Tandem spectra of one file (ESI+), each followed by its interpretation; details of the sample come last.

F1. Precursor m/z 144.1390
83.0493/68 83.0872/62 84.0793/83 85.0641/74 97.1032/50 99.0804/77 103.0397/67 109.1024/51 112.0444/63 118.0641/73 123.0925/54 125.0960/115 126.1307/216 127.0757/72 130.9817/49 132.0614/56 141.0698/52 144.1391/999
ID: Composition C8H18NO+; not identified further. Observed at 2.7 min.

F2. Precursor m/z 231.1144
85.0292/71(C4H5O2+ (loss of C9H10N2)) 100.0760/91(C5H10NO+ (loss of C8H5NO)) 118.0485/94 130.0654/258(C9H8N+ (loss of C4H7NO2)) 143.0742/136(C10H9N+•) 144.0800/190(C10H10N+ (loss of C3H5NO2)) 158.0976/999(C11H12N+ (loss of C2H3NO2)) 159.1009/107 167.0715/94 168.0804/223(C12H10N+ (loss of CH5NO2)) 177.1343/68 188.0751/226 205.0769/77 212.1295/83 214.0882/306(C13H12NO2+ (loss of NH3)) 215.0901/146 221.0740/73 231.1154/234(precursor)
ID: Tentatively Tetrahydroharman-3-carboxylic acid, CC1NC(C(=O)O)Cc2c1[nH]c1ccccc21 or a related isomer (C13H14N2O2, [M+H]+). (p = 0.58). Observed at 2.7 min.
Ranked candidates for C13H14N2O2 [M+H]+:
- Tetrahydroharman-3-carboxylic acid, CC1NC(C(=O)O)Cc2c1[nH]c1ccccc21 (0.32)
- other (0.68)

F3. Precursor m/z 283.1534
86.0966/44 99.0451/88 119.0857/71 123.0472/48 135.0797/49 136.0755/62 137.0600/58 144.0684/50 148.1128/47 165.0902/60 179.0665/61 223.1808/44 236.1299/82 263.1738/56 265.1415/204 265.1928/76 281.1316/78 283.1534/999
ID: Losses from the precursor: H2O to 265.1415. Fragments with one fitting formula: 148.1128 C10H14N+, 119.0857 C9H11+, 99.0451 C5H7O2+, 86.0966 C5H12N+. Observed at 2.8 min.

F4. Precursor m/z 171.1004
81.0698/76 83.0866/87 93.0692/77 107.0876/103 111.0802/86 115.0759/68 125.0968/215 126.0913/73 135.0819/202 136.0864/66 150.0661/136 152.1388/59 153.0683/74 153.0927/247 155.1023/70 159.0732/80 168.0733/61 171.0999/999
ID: Fragments with one fitting formula: 125.0968 C8H13O+, 81.0698 C6H9+. Observed at 2.8 min.

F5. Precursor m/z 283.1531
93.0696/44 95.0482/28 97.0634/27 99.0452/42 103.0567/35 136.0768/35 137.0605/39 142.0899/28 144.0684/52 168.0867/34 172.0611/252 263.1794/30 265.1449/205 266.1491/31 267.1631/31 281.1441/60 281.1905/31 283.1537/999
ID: Fragments with one fitting formula: 136.0768 C8H10NO+, 99.0452 C5H7O2+, 93.0696 C7H9+. Observed at 2.8 min.

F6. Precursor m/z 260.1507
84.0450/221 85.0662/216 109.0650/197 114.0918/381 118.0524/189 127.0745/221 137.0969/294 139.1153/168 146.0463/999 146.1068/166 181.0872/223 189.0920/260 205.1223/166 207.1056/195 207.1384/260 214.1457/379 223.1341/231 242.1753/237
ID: Likely formula C12H21NO5 ([M+H]+, ion C12H22NO5+). Observed at 2.8 min.

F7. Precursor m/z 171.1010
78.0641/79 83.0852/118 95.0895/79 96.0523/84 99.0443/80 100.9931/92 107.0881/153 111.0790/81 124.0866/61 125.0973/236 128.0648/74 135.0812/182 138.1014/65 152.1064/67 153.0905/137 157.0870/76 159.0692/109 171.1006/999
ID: Ion formula probably C7H16NaO3+. Another ion of the same compound would help confirm this. Observed at 2.8 min.

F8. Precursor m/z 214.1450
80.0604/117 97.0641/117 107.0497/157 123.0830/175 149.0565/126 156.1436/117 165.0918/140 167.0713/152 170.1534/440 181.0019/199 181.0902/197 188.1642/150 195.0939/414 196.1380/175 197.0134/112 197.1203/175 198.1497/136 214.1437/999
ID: Composition C11H20NO3+; not identified further. Possibly formed in the source. Observed at 2.8 min.

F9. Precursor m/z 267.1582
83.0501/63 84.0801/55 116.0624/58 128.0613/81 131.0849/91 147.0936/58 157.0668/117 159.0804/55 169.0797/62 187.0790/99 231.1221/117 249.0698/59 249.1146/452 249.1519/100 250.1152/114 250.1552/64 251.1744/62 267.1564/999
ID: Fragments with one fitting formula: 84.0801 C5H10N+, 83.0501 C5H7O+. Observed at 2.8 min.

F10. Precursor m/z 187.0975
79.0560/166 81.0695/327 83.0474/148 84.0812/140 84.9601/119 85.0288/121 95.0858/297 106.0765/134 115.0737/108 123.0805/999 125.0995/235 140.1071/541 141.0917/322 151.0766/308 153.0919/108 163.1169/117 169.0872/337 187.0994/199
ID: Losses from the precursor: H2O to 169.0872, 2 H2O to 151.0766, CH2O2 to 141.0917, CH2O2 + H2O to 123.0805. Fragments with one fitting formula: 141.0917 C8H13O2+, 95.0858 C7H11+, 85.0288 C4H5O2+, 84.0812 C5H10N+, 81.0695 C6H9+. Observed at 2.8 min.

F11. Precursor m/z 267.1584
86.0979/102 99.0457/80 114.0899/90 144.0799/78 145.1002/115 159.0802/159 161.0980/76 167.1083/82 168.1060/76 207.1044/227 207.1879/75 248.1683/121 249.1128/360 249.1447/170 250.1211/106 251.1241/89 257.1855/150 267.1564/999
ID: No annotation. Observed at 2.8 min.

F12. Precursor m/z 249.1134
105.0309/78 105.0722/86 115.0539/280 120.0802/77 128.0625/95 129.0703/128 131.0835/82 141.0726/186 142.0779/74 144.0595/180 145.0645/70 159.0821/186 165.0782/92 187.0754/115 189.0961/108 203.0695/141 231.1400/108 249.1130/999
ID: Fragments with one fitting formula: 129.0703 C10H9+, 115.0539 C9H7+. Observed at 2.9 min.

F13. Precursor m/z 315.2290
84.0807/140(C5H10N+) 85.0288/49(C4H5O2+) 98.0970/156(C6H12N+) 105.0328/244(C7H5O+) 120.0804/64(C8H10N+ (loss of C8H21NO4)) 128.1071/93(C7H14NO+ (loss of C9H17NO3)) 149.0608/999(C9H9O2+ (loss of C7H22N2O2)) 151.0400/90(C8H7O3+ (loss of C8H24N2O)) 157.1344/60(C8H17N2O+ (loss of C8H14O3)) 171.1501/57(C9H19N2O+ (loss of C7H12O3)) 195.1519/66 201.1260/380 202.1251/80 265.1451/47 269.2244/82(C15H29N2O2+ (loss of CH2O2)) 313.1675/55 313.2136/239 315.2319/135(precursor)
ID: Ion formula probably C16H31N2O4+. This scan alone may not settle the call. (p = 0.76). Observed at 2.9 min.

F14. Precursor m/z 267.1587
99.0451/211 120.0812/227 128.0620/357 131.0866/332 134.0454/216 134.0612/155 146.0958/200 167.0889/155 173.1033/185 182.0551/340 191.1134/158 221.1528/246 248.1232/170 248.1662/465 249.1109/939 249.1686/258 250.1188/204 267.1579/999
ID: Losses from the precursor: CH2O2 to 221.1528. Fragments with one fitting formula: 131.0866 C10H11+, 120.0812 C8H10N+, 99.0451 C5H7O2+. Observed at 2.9 min.

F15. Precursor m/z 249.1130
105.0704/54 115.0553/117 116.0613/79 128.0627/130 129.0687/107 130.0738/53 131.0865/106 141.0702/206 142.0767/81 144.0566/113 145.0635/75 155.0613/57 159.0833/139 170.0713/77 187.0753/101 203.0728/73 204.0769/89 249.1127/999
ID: Composition C14H17O4+; not identified further. This scan alone may not settle the call. Observed at 2.9 min.

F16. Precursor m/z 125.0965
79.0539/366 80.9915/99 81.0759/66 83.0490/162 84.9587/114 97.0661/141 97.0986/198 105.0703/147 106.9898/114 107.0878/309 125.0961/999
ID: Composition C8H13O+; not identified further. This scan alone may not settle the call. Observed at 2.9 min.

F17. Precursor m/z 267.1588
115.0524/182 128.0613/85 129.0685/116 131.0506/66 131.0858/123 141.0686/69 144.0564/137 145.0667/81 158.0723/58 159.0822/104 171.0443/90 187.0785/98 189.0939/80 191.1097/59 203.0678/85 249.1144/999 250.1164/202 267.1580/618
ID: Ion formula probably C15H23O4+. This scan alone may not settle the call. Some main peaks are unassigned, so the spectrum may be mixed. Observed at 2.9 min.

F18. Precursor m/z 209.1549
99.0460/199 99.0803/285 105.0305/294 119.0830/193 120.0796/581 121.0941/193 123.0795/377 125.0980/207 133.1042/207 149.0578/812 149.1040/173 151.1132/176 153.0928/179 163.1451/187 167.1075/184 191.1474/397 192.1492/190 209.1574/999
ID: Losses from the precursor: C3H6 to 167.1075, C4H8 to 153.0928. Fragments with one fitting formula: 151.1132 C10H15O+. Observed at 2.9 min.

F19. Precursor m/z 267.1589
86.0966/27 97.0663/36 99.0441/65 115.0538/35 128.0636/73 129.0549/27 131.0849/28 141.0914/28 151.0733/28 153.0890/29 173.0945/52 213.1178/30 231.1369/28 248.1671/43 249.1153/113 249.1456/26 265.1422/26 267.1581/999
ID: Losses from the precursor: 2 H2O to 231.1369. Fragments with one fitting formula: 86.0966 C5H12N+. Observed at 2.9 min.

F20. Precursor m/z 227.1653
99.0436/248(C5H7O2+ (loss of C8H16O)) 99.0801/226(C6H11O+ (loss of C7H12O2)) 107.0863/219(C8H11+ (loss of C5H12O3)) 109.1010/660(C8H13+ (loss of C5H10O3)) 123.0812/298(C8H11O+ (loss of C5H12O2)) 125.0973/284(C8H13O+ (loss of C5H10O2)) 127.0750/219(C7H11O2+ (loss of C6H12O)) 127.1113/486(C8H15O+ (loss of C5H8O2)) 133.1003/344 149.1343/243 151.1125/772(C10H15O+ (loss of C3H8O2)) 167.1446/190(C11H19O+ (loss of C2H4O2)) 169.1246/168 173.1327/205(C13H17+ (loss of 3 H2O)) 191.1446/507(C13H19O+ (loss of 2 H2O)) 209.1556/999 210.1585/210 227.1673/174(precursor)
ID: Likely formula C13H22O3 ([M+H]+, ion C13H23O3+). (p = 0.89). Observed at 2.9 min.
Ranked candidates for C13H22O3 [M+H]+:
- 6,6-dimethyl-2,5,10-undecanetrione, CC(=O)CCCC(C)(C)C(=O)CCC(C)=O (0.19)
- other (0.81)

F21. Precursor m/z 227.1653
93.0704/142(C7H9+ (loss of C6H14O3)) 95.0848/150(C7H11+ (loss of C6H12O3)) 97.0651/125(C6H9O+ (loss of C7H14O2)) 99.0447/260(C5H7O2+ (loss of C8H16O)) 99.0799/160(C6H11O+ (loss of C7H12O2)) 109.1018/972(C8H13+ (loss of C5H10O3)) 123.0814/346(C8H11O+ (loss of C5H12O2)) 127.1132/657 133.1028/182 135.0821/150 149.1334/189(C11H17+ (loss of C2H6O3)) 151.1127/728(C10H15O+ (loss of C3H8O2)) 167.1455/158 169.1228/179(C10H17O2+ (loss of C3H6O)) 173.1329/188(C13H17+ (loss of 3 H2O)) 191.1449/343 209.1564/999 227.1648/132(precursor)
ID: Likely formula C13H22O3 ([M+H]+, ion C13H23O3+). (p = 0.90). Observed at 2.9 min.
Ranked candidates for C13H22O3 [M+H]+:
- 6,6-dimethyl-2,5,10-undecanetrione, CC(=O)CCCC(C)(C)C(=O)CCC(C)=O (0.19)
- other (0.81)

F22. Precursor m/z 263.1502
81.0695/123(C6H9+ (loss of C6H14O6)) 83.0852/131(C6H11+ (loss of C6H12O6)) 97.1009/283(C7H13+ (loss of C5H10O6)) 109.1015/281(C8H13+ (loss of C4H10O6)) 123.0793/124 125.0970/455(C8H13O+ (loss of C4H10O5)) 127.1122/665(C8H15O+ (loss of C4H8O5)) 149.1331/119(C11H17+ (loss of CH6O6)) 151.1114/302(C10H15O+ (loss of C2H8O5)) 171.1026/211(C9H15O3+ (loss of C3H8O3)) 189.1120/400(C9H17O4+ (loss of C3H6O2)) 191.1438/209 209.1545/832 218.1570/103 227.1297/567(C12H19O4+ (loss of 2 H2O)) 227.1650/999 228.1676/138 245.1400/414(C12H21O5+ (loss of H2O))
ID: Likely formula C12H22O6 ([M+H]+, ion C12H23O6+). (p = 0.97). Observed at 2.9 min.

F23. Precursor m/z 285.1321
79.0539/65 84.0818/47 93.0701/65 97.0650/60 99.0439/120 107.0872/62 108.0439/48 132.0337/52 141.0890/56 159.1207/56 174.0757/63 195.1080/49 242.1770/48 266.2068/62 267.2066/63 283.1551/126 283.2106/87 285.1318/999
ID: Fragments with one fitting formula: 93.0701 C7H9+, 84.0818 C5H10N+, 79.0539 C6H7+. Observed at 2.9 min.

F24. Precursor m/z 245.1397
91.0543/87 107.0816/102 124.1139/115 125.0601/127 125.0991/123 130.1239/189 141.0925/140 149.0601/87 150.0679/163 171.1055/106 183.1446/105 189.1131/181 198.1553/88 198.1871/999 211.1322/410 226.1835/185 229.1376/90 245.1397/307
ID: Composition C12H21O5+; not identified further. This scan alone may not settle the call. Observed at 2.9 min.

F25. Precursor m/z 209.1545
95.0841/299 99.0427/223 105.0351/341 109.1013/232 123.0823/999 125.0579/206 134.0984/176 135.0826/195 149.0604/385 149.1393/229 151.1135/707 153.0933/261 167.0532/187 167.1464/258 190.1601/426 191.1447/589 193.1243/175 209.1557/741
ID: Composition C13H21O2+; not identified further. This scan alone may not settle the call. Some main peaks are unassigned, so the spectrum may be mixed. Observed at 3.0 min.

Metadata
Sample origin: Homo sapiens
MS platform: maXis
Extract: ethanol extraction
Recent antibiotic use: <1 month
Material: stool
Dataset: CMI - UVA Fecal Metabolomics 10.11.2018
